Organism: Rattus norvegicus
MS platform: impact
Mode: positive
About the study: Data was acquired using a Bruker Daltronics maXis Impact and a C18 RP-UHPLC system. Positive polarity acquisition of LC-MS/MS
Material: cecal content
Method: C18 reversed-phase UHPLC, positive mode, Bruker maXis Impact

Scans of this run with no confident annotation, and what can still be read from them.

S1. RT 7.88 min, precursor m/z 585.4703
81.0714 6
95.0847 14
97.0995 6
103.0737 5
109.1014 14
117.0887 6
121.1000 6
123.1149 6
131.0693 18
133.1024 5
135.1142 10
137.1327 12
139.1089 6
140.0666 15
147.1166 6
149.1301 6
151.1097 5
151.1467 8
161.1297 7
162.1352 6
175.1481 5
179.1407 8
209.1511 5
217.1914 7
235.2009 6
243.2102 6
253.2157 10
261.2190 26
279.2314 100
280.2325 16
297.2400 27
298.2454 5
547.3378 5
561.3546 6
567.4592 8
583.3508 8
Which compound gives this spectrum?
Ion formula probably C34H65O7+.
Peak assignments: 567.4592 = C34H63O6+; 297.2400 = C18H33O3+; 279.2314 = C18H31O2+; 261.2190 = C18H29O+; 253.2157 = C16H29O2+; 243.2102 = C18H27+; 175.1481 = C13H19+; 151.1467 = C11H19+; 147.1166 = C11H15+; 137.1327 = C10H17+; 131.0693 = C6H11O3+; 121.1000 = C9H13+; 109.1014 = C8H13+; 95.0847 = C7H11+

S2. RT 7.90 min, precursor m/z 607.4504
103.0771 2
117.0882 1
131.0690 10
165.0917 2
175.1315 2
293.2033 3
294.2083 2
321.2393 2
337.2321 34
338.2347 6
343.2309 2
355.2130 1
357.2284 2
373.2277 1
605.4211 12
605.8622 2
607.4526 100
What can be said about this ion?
Ion formula probably C34H64NaO7+.
Peak assignments: 607.4526 = precursor; 337.2321 = C18H34NaO4+; 175.1315 = C9H19O3+; 131.0690 = C6H11O3+

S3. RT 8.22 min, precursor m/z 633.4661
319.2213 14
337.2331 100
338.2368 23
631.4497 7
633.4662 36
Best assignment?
Likely formula C36H66O7 ([M+Na]+, ion C36H66NaO7+).
Peak assignments: 633.4662 = precursor; 337.2331 = C18H34NaO4+; 319.2213 = C18H32NaO3+
Structure candidates for C36H66O7 [M+Na]+, most likely first: CCCCCC=CCC(O)C(O)CCCCCCCC(=O)OC(CCCCCCCC(=O)O)C(O)CC=CCCCCC (in silico) 0.06; CCCCCC=CCC(O)C(O)CCCCCCCC(=O)OC(CC=CCCCCC)C(O)CCCCCCCC(=O)O (in silico) 0.03; CCCCCCC(O)CC=CCCCCCCC(O)C(=O)OC(CCCCCCC=CCC(O)CCCCCC)C(=O)O (in silico) 0.03; other 0.88

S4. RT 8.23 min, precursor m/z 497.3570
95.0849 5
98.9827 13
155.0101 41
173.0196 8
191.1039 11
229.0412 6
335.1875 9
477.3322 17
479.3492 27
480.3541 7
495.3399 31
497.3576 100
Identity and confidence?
Ion formula probably C30H50NaO4+. A better scan would help confirm this.
Peak assignments: 497.3576 = precursor; 479.3492 = C30H48NaO3+; 191.1039 = C10H16NaO2+; 173.0196 = C8H6NaO3+; 95.0849 = C7H11+

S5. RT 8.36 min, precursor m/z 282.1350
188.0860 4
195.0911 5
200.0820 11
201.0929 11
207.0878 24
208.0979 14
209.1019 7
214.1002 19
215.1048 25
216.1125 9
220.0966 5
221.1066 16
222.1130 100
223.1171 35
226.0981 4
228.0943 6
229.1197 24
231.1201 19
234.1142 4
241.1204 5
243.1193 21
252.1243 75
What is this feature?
Losses from the precursor: CH2O to 252.1243, C2H4O2 to 222.1130. No formula scored well. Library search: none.

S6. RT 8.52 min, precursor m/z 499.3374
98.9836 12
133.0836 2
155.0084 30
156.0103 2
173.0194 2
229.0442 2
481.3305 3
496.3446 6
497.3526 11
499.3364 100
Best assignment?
Ion formula probably C29H48NaO5+. A better scan would help confirm this.

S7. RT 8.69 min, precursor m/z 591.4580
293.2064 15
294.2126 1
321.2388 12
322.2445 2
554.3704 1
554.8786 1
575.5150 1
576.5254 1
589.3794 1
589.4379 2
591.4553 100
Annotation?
Ion formula probably C34H64NaO6+. A better scan would help confirm this.
Peak assignments: 591.4553 = precursor; 321.2388 = C18H34NaO3+; 293.2064 = C16H30NaO3+
Structure candidates for C34H64O6 [M+Na]+, most likely first: 4,7-di(nonanoyloxy)heptyl nonanoate, CCCCCCCCC(=O)OCCCC(CCCOC(=O)CCCCCCCC)OC(=O)CCCCCCCC 0.17; other 0.83

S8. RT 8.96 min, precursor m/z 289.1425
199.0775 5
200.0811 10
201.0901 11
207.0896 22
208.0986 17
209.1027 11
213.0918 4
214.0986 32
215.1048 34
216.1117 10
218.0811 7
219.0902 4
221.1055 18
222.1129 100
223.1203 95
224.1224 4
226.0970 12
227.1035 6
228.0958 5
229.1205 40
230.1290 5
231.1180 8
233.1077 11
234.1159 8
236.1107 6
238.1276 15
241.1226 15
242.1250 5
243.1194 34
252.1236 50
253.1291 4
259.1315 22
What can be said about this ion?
Losses from the precursor: CH2O to 259.1315, C2H4O2 to 229.1205. No formula scored well. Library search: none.
